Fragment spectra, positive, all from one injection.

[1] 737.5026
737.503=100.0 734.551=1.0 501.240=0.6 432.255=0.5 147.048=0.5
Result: Tentative composition C36H74NaO13+. Another ion of the same compound would help confirm this. RT 495 s.

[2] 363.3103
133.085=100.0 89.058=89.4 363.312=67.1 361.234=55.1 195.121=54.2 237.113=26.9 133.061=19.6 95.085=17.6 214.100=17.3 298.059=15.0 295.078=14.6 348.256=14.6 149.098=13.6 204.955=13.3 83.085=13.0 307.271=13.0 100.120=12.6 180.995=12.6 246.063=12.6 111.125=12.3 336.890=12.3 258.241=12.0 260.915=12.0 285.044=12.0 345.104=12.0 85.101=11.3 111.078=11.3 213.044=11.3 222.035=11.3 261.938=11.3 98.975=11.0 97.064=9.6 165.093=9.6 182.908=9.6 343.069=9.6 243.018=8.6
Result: Small ions: 95.085 C7H11+, 89.058 C4H9O2+, 85.101 C6H13+, 83.085 C6H11+. No confident formula. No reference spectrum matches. RT 502 s.

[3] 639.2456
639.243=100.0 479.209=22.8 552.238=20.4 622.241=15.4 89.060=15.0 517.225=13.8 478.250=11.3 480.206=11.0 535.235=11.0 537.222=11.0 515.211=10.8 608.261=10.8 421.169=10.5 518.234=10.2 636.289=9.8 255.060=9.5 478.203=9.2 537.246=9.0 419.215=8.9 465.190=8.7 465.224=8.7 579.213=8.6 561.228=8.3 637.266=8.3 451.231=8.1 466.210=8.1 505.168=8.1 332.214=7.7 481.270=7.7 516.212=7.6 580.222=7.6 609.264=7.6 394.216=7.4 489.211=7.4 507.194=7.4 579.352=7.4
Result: Likely formula C35H34N4O8 ([M+H]+, ion C35H35N4O8+). A better scan would help confirm this. (p = 0.85). RT 509 s.
Peak formulas, by exact mass: 639.243: precursor; 622.241: C35H34N4O7+•; 579.213: C34H31N2O7+ (loss of CH4N2O); 552.238: C34H34NO6+ (loss of CHN3O2); 537.246: C32H33N4O4+ (loss of C3H2O4); 535.235: C34H33NO5+•; 507.194: C34H25N3O2+•; 505.168: C26H25N4O7+ (loss of C9H10O); 489.211: C27H29N4O5+ (loss of C8H6O3); 480.206: C33H26N3O+ (loss of C2H9NO7); 478.250: C33H34O3+•; 466.210: C29H28N3O3+ (loss of C6H7NO5); 421.169: C19H25N4O7+; 255.060: C10H11N2O6+

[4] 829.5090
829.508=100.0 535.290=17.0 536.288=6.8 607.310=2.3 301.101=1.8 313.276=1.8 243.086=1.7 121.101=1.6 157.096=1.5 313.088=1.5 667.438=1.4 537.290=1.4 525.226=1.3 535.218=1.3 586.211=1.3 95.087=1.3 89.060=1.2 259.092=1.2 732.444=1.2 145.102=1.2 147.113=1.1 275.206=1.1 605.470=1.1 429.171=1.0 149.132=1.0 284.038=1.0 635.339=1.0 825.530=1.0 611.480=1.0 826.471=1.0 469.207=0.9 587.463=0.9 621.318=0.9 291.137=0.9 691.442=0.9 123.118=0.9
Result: Tentative composition C45H74NaO12+. A better scan would help confirm this. (p = 0.79). RT 522 s.
Peak formulas, by exact mass: 829.508: precursor; 691.442: C39H63O10+ (loss of C6H11NaO2); 607.310: C32H47O11+; 535.290: C29H43O9+; 535.218: C27H35O11+; 525.226: C24H38NaO11+; 469.207: C23H33O10+; 429.171: C18H30NaO10+; 313.088: C12H18NaO8+; 301.101: C24H13+; 291.137: C20H19O2+; 259.092: C13H16NaO4+; 243.086: C11H15O6+; 149.132: C11H17+; 121.101: C9H13+

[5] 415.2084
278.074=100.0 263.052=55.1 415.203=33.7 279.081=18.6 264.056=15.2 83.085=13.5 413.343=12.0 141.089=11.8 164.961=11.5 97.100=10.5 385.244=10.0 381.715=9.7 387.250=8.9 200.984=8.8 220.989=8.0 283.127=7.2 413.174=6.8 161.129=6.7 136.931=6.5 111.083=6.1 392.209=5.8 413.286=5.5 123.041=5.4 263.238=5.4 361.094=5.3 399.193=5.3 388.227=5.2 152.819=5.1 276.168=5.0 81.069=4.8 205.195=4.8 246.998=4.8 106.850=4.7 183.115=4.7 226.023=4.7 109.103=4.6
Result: Tentative composition C22H32NaO6+. (p = 0.83). RT 525 s.
Peak formulas, by exact mass: 415.203: precursor; 279.081: C12H16NaO6+ (loss of C10H16); 278.074: C12H15NaO6+•; 263.052: C11H12NaO6+ (loss of C11H20); 205.195: C15H25+; 123.041: C5H8NaO2+; 83.085: C6H11+

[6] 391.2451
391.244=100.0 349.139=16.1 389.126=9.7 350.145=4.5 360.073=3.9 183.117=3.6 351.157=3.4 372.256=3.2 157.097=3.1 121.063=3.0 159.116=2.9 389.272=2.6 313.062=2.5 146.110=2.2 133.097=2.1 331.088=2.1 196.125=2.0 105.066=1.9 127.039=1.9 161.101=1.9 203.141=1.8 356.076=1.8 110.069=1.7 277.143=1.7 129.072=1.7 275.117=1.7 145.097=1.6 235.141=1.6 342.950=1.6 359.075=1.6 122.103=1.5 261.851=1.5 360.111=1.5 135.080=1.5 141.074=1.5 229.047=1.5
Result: Small ions: 159.116 C12H15+, 135.080 C9H11O+, 127.039 C6H7O3+. No confident formula. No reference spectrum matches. RT 530 s.

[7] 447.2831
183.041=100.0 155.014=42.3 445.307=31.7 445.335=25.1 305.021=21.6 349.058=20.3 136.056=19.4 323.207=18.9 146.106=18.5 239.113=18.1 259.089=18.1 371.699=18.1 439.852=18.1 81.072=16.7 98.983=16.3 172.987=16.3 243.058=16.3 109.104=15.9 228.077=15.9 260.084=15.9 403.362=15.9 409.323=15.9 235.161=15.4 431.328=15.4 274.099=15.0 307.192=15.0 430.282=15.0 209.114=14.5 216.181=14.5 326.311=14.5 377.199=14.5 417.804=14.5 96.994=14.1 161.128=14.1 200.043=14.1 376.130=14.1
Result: Tentative composition C25H39N2O5+. A better scan would help confirm this. RT 535 s.

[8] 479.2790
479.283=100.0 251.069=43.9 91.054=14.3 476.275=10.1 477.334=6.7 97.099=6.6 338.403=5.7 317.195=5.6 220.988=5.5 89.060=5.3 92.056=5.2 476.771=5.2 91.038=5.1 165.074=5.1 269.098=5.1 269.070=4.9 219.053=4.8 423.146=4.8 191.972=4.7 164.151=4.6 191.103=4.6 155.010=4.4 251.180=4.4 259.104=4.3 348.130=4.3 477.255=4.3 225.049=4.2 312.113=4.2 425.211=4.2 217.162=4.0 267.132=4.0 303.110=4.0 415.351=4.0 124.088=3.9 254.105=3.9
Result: Small ions: 91.054 C7H7+, 89.060 C4H9O2+. No confident formula. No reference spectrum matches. RT 550 s.

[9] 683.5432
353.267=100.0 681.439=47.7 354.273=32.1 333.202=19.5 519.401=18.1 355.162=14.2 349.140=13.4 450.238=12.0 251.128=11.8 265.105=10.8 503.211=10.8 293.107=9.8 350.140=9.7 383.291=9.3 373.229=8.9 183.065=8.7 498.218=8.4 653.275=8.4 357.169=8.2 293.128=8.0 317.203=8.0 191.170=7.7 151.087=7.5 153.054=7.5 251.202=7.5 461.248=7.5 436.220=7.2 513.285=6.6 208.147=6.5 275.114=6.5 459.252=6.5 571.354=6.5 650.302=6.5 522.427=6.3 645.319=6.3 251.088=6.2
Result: Composition C38H76NaO8+; not identified further. A better scan would help confirm this. RT 555 s.

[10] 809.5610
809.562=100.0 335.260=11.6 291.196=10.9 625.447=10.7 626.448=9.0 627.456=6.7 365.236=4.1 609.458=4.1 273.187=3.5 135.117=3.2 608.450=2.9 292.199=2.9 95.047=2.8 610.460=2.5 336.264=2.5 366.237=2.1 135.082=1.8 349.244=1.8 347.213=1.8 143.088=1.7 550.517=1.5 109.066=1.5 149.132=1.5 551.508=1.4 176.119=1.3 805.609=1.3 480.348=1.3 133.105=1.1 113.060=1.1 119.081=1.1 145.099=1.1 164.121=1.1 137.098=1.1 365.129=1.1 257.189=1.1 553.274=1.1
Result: Small ions: 149.132 C11H17+, 135.117 C10H15+, 113.060 C6H9O2+. No confident formula. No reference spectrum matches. RT 556 s.

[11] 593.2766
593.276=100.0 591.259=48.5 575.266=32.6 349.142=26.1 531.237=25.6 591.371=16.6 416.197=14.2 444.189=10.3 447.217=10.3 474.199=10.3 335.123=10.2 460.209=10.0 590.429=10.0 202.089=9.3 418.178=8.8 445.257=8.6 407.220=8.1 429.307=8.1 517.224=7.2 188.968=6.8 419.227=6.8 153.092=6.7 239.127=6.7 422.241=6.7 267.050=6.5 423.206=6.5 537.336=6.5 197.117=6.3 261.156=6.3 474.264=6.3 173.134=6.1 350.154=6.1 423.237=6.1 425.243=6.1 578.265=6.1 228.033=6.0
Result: Neutral losses: H2O to 575.266, C6H10O4 to 447.217. No confident formula. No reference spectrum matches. RT 574 s.

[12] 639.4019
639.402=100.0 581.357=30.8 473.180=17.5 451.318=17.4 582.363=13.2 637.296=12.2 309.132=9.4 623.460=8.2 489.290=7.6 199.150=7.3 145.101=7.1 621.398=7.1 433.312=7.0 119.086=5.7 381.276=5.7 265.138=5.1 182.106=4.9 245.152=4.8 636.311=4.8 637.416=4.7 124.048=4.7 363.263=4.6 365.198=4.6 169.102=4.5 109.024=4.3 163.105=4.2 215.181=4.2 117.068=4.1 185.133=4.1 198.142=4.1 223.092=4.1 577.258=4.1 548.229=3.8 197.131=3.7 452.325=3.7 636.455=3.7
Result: Tentative composition C40H56NaO5+. Another ion of the same compound would help confirm this. RT 578 s.

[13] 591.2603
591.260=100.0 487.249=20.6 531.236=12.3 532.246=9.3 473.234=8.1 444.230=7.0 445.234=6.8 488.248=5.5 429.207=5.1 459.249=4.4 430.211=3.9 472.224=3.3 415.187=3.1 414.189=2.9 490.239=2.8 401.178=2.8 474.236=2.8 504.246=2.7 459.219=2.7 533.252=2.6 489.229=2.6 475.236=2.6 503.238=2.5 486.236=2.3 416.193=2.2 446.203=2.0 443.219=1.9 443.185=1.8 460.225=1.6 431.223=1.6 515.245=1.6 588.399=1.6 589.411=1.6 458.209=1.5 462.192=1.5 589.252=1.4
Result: Neutral losses: C2H4O2 to 531.236, C5H8O4 to 459.219, C6H10O5 to 429.207. No confident formula. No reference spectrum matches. RT 581 s.

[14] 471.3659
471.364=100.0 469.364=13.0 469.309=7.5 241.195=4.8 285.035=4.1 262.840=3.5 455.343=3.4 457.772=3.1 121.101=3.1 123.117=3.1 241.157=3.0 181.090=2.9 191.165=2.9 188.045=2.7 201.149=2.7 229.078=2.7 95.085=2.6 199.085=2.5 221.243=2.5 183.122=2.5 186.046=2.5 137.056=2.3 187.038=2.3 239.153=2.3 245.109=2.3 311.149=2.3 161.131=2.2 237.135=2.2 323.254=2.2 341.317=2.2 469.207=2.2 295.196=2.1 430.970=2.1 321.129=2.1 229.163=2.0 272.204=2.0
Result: Small ions: 161.131 C12H17+, 123.117 C9H15+, 121.101 C9H13+, 95.085 C7H11+. No confident formula. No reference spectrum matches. RT 592 s.

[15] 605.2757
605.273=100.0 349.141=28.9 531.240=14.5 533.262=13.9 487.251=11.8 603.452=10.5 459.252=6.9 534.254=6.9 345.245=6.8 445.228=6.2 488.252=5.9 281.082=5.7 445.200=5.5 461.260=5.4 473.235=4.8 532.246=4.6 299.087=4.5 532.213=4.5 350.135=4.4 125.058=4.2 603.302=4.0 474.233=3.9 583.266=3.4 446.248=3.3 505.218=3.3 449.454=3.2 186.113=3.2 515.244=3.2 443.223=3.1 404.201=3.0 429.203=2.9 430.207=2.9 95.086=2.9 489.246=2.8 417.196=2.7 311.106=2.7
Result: Neutral losses: C5H8O4 to 473.235, C6H10O5 to 443.223. Small ions: 95.086 C7H11+. No confident formula. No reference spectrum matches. RT 601 s.

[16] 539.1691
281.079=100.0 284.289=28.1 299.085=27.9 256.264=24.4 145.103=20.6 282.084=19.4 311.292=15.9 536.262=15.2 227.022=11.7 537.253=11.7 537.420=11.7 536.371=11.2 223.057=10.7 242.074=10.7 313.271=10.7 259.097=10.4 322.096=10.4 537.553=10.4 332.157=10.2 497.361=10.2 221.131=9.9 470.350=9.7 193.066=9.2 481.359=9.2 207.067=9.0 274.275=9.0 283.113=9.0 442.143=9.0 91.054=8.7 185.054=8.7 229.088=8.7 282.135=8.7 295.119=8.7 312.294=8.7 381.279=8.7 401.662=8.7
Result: Composition C30H28NaO8+; not identified further. A better scan would help confirm this. RT 613 s.

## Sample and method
Sample origin: Citrus sinensis
MS platform: maXis 4G
Preparation in this study: Leaves extracted with ethanol; LC-MS on a maXis 4G QTOF mass spectrometer.
This injection: material: leaf; extract: ethanol; method: maXis 4G LC-MS
Project: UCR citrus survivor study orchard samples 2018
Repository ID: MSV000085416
